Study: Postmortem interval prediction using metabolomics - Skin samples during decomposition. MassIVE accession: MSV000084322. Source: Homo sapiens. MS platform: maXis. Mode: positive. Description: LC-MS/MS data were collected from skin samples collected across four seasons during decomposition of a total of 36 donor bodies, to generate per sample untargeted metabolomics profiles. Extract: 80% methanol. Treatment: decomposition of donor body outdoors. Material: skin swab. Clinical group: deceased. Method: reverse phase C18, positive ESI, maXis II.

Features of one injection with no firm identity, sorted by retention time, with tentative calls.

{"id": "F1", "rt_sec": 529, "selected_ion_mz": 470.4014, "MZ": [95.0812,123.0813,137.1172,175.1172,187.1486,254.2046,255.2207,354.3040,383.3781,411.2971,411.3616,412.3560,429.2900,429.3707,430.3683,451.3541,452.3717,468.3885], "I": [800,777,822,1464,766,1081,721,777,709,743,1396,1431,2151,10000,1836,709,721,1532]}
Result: Formula candidates: C31H52NO2+ 0.15. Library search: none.

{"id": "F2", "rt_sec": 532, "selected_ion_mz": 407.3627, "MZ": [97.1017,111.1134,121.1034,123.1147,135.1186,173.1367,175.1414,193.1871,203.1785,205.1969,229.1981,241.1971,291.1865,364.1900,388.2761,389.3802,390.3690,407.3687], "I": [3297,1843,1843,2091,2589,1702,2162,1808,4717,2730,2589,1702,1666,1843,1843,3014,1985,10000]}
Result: By mass alone: 135.1186 C10H15+, 97.1017 C7H13+. No confident formula. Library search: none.

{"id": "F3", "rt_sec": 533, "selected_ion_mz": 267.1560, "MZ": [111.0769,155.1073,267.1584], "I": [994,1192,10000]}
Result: Best ion formula, uncertain: C15H23O4+. This scan alone may not settle the call. (p = 0.70).
Structure candidates for C15H22O4 [M+H]+, most likely first: 2,4-dihydroxy-3-(6-methylheptyl)benzoic acid, CC(C)CCCCCc1c(O)ccc(C(=O)O)c1O (7%) | Sambucinol, CC1=CC23OC4C(O)CC(C)(C4(CO)O2)C3(C)CC1 (3%) | none of these (90%)
Peak assignments: 155.1073 C9H15O2+ | 267.1584 precursor

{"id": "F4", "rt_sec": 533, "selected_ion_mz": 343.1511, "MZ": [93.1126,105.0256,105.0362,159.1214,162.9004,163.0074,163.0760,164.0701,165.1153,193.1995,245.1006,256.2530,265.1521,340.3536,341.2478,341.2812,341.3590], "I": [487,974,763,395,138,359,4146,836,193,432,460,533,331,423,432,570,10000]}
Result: Ion formula C20H23O5+; adduct and structure open. This scan alone may not settle the call. Some main peaks are unassigned, so the spectrum may be mixed.

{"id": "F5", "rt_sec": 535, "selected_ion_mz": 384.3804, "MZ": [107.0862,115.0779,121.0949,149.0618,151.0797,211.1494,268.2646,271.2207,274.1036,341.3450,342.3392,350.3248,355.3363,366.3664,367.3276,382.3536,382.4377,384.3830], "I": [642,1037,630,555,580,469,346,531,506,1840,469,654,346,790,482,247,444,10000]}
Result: Best ion formula, uncertain: C24H50NO2+. This scan alone may not settle the call.

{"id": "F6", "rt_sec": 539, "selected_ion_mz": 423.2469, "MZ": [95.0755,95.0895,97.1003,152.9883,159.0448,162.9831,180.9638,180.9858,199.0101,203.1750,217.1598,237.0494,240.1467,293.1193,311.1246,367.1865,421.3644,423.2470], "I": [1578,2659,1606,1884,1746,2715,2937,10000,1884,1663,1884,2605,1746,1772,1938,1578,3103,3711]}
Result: Best ion formula, uncertain: C20H40O7P+. This scan alone may not settle the call. Some main peaks are unassigned, so the spectrum may be mixed.

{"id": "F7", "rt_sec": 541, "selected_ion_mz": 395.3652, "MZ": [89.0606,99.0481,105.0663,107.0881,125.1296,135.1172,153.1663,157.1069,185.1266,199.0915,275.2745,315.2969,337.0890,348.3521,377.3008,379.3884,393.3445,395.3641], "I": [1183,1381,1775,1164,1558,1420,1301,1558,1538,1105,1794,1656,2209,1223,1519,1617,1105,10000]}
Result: Best ion formula, uncertain: C29H47+. This scan alone may not settle the call. Some main peaks are unassigned, so the spectrum may be mixed.

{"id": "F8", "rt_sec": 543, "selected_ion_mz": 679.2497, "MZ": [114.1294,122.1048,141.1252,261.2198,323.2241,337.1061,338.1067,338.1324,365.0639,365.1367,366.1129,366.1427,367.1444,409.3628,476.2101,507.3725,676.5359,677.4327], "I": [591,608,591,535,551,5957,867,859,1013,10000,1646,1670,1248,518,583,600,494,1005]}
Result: By mass alone: 114.1294 C7H16N+. No confident formula. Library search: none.
